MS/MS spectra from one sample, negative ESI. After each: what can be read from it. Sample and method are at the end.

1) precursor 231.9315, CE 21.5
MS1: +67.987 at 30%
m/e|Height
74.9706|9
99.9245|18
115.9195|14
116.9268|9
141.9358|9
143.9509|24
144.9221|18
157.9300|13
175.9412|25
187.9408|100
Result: Likely inorganic or metal-containing ion. Confidence 0.80. RT 1266 s.

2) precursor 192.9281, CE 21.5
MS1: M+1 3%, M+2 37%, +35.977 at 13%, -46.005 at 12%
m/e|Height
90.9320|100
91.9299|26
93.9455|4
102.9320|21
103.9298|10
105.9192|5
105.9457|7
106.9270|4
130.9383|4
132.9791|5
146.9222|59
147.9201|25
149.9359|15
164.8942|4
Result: Likely inorganic or metal-containing ion. Confidence 0.80. RT 1271 s.

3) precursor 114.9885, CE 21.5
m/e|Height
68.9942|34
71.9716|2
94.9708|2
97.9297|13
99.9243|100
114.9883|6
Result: Likely inorganic or metal-containing ion. A better scan would help confirm this. Confidence 0.78. The spectrum may be mixed. RT 1268 s.

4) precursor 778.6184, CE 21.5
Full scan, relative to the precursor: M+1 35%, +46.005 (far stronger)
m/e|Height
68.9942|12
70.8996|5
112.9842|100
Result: Tentative composition C44H85NNaO8-. This ion alone may not settle the call. RT 1270 s.

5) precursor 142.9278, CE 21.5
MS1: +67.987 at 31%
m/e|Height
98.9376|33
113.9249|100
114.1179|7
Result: Likely inorganic or metal-containing ion. A better scan would help confirm this. Confidence 0.78. RT 1261 s.

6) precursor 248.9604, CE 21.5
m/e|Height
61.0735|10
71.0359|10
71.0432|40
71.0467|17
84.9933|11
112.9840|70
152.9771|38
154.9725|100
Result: Likely inorganic or metal-containing ion. Confidence 0.80. RT 1261 s.

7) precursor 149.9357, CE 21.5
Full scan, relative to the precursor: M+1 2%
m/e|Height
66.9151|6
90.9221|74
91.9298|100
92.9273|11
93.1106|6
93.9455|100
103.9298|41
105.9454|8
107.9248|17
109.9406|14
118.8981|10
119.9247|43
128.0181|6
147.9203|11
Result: Likely inorganic or metal-containing ion. Confidence 0.80. RT 1263 s.

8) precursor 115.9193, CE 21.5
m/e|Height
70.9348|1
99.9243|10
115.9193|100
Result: Likely inorganic or metal-containing ion. A better scan would help confirm this. Confidence 0.78. RT 1261 s.

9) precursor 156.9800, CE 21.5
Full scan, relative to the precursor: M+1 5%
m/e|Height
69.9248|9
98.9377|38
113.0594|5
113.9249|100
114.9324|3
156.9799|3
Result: Likely inorganic or metal-containing ion. Confidence 0.80. RT 1261 s.

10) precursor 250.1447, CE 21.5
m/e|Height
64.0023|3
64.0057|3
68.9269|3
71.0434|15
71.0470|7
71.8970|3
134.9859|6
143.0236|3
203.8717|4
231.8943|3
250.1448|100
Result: Likely inorganic or metal-containing ion. A better scan would help confirm this. Confidence 0.78. RT 1263 s.

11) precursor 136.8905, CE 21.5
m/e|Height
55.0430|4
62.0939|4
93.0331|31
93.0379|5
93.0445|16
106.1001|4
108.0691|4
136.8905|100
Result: Likely inorganic or metal-containing ion. A better scan would help confirm this. Confidence 0.78. The spectrum may be mixed. RT 1266 s.

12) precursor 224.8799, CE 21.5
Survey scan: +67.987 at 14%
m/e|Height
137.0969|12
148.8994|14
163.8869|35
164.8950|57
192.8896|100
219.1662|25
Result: Likely inorganic or metal-containing ion. A better scan would help confirm this. Confidence 0.78. RT 1274 s.

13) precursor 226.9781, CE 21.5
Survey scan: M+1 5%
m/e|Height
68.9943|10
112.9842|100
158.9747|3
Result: Likely inorganic or metal-containing ion. A better scan would help confirm this. Confidence 0.78. RT 1261 s.

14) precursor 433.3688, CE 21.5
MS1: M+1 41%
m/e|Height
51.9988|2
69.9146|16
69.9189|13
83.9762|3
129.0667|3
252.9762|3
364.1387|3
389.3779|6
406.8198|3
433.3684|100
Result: Composition C28H49O3-; not identified further. A better scan would help confirm this. RT 1263 s.

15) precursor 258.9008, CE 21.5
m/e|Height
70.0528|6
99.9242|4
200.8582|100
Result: Likely inorganic or metal-containing ion. A better scan would help confirm this. Confidence 0.78. RT 1266 s.

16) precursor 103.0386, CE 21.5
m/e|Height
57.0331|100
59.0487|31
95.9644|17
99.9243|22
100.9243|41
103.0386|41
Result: Neutral losses: CO2 to 59.0487, CH2O2 to 57.0331. Formula: undetermined. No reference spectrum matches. The spectrum may be mixed. RT 1267 s.

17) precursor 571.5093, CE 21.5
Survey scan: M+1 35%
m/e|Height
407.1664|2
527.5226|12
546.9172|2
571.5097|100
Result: Tentative composition C38H67O3-. A better scan would help confirm this. RT 1265 s.

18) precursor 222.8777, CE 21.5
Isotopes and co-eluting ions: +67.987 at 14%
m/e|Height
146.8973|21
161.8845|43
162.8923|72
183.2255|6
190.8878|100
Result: Likely inorganic or metal-containing ion. Confidence 0.80. RT 1265 s.

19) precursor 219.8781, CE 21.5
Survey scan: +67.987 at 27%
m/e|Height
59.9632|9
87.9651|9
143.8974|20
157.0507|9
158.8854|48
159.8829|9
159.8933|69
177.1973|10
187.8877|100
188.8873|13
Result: Likely inorganic or metal-containing ion. Confidence 0.80. RT 1265 s.

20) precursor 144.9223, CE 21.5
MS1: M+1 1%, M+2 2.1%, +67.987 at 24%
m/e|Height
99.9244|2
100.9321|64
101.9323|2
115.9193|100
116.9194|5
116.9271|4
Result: Likely inorganic or metal-containing ion. Confidence 0.80. RT 1267 s.

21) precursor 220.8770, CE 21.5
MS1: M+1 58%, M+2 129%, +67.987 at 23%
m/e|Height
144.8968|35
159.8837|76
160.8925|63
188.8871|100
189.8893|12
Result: Likely inorganic or metal-containing ion. Confidence 0.80. RT 1264 s.

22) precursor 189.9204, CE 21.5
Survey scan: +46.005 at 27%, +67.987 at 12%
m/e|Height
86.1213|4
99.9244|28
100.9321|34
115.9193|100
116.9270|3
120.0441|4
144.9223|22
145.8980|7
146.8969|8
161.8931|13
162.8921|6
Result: Likely inorganic or metal-containing ion. Confidence 0.80. RT 1264 s.

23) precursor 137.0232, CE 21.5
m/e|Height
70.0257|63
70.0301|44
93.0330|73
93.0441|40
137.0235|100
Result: Likely inorganic or metal-containing ion. A better scan would help confirm this. Confidence 0.78. The spectrum may be mixed. RT 1264 s.

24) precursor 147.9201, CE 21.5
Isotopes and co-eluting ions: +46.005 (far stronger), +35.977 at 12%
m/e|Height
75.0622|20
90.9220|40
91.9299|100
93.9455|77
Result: Likely inorganic or metal-containing ion. A better scan would help confirm this. Confidence 0.78. RT 1262 s.

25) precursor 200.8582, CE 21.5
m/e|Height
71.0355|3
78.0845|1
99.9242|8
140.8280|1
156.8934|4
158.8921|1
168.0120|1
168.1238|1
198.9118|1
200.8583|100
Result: Likely inorganic or metal-containing ion. Confidence 0.80. RT 1264 s.

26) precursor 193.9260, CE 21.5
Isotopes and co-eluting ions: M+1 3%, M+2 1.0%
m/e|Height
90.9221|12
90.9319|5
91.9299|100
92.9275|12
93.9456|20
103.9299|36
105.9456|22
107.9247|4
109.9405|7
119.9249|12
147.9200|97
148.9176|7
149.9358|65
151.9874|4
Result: Likely inorganic or metal-containing ion. Confidence 0.80. RT 1264 s.

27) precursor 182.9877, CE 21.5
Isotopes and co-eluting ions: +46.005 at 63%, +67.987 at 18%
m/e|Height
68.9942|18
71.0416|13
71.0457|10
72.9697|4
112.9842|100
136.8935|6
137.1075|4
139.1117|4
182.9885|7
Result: Likely inorganic or metal-containing ion. A better scan would help confirm this. Confidence 0.78. RT 1262 s.

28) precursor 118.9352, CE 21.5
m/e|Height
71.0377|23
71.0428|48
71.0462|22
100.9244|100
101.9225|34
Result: Likely inorganic or metal-containing ion. Confidence 0.80. The spectrum may be mixed. RT 1262 s.

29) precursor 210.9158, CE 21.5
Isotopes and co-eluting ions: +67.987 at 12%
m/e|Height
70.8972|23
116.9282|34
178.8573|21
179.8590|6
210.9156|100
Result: Likely inorganic or metal-containing ion. Confidence 0.65. RT 1268 s.

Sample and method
Sample origin: Solanum lycopersicum
Mass spectrometer: Thermo Q Exactive Plus Orbitrap
Preparation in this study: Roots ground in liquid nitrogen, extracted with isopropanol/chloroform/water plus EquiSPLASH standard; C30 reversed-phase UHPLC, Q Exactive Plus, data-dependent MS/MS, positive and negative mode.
Method: C30 reversed phase, negative mode
Strain: Moneymaker
Material: roots
Treatment: control (no waterlogging)
Extract: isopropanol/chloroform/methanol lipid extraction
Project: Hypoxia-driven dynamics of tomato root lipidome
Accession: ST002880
